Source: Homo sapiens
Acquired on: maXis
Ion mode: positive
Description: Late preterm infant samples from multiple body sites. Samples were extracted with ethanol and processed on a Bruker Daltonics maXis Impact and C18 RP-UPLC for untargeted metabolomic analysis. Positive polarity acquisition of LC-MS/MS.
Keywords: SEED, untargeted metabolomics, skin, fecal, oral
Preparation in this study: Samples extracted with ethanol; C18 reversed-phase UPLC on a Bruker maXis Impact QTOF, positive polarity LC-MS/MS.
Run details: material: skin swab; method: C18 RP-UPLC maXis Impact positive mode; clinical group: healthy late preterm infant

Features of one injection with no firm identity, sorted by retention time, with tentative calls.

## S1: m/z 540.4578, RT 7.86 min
#1 537.381		444
#2 327.209		483
#3 177.116		547
#4 133.089		999
#5 123.116		360 "C9H15+"
#6 89.061		483
Result: Best ion formula, uncertain: C32H62NO5+. This scan alone may not settle the call. (p = 0.68)

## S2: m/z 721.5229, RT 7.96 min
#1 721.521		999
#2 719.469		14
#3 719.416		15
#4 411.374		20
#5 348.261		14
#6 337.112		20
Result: Best ion formula, uncertain: C40H74NaO9+. This ion alone may not settle the call.

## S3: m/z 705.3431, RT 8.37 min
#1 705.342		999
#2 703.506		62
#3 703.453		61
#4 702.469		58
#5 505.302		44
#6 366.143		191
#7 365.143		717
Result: No confident formula. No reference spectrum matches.

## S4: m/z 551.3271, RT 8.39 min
#1 551.327		999 "C33H44FN2O4+ precursor"
#2 549.306		72
#3 496.285		29 "C30H39FNO4+ loss of C3H5N"
#4 495.269		69 "C29H36FN2O4+ loss of C4H8"
#5 493.260		26
#6 478.266		39
#7 477.255		115 "C29H34FN2O3+ loss of C4H10O"
#8 451.273		62
#9 450.272		48
#10 449.259		83
#11 421.192		25 "C25H26FN2O3+ loss of C8H18O"
#12 337.105		46
Result: Likely formula C33H43FN2O4 ([M+H]+, ion C33H44FN2O4+). This scan alone may not settle the call. (p = 0.71).
Ranked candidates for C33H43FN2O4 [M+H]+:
  Cc1nc2c(cc(C3CCC(C)(C)CC3)n2C)c(-c2cc(F)c3c(c2C)CCCO3)c1C(OC(C)(C)C)C(=O)O, p=0.27
  none of these, p=0.73

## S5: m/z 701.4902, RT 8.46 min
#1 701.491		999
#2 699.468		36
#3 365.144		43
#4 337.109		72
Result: Best ion formula, uncertain: C36H70NaO11+. This scan alone may not settle the call.

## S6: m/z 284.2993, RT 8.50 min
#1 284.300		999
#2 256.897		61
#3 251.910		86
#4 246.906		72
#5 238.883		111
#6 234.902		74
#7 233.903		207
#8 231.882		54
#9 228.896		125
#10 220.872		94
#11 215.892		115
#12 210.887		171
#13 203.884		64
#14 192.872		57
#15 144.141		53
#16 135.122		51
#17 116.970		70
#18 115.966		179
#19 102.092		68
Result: Reads as inorganic or metal-containing ion. (p = 0.80)

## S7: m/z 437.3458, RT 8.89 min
#1 437.345		999 "C30H45O2+ precursor"
#2 423.364		57
#3 405.350		37
#4 287.238		135 "C20H31O+ loss of C10H14O"
#5 285.222		51 "C20H29O+ loss of C10H16O"
#6 269.227		39 "C20H29+ loss of C10H16O2"
#7 243.213		38 "C18H27+ loss of C12H18O2"
#8 235.172		74 "C15H23O2+"
#9 233.195		58
#10 201.169		45
#11 187.154		42
#12 185.137		38
#13 161.134		55 "C12H17+"
#14 149.099		146
#15 135.117		64 "C10H15+"
#16 133.103		65 "C10H13+"
#17 123.118		69 "C9H15+"
#18 123.079		49 "C8H11O+"
Result: Ion formula C30H45O2+; adduct and structure open. Class: Prenol lipids. This scan alone may not settle the call. (p = 0.96)

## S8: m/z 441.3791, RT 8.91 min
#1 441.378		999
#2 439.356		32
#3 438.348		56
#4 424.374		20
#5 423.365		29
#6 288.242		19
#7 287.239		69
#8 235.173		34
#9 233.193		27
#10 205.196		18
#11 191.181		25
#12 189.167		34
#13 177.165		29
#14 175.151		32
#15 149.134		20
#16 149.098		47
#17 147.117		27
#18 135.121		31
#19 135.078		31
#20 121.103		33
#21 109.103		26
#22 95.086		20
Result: Low-mass fragments fit 149.134 C11H17+, 121.103 C9H13+, 109.103 C8H13+. No confident formula. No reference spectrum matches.
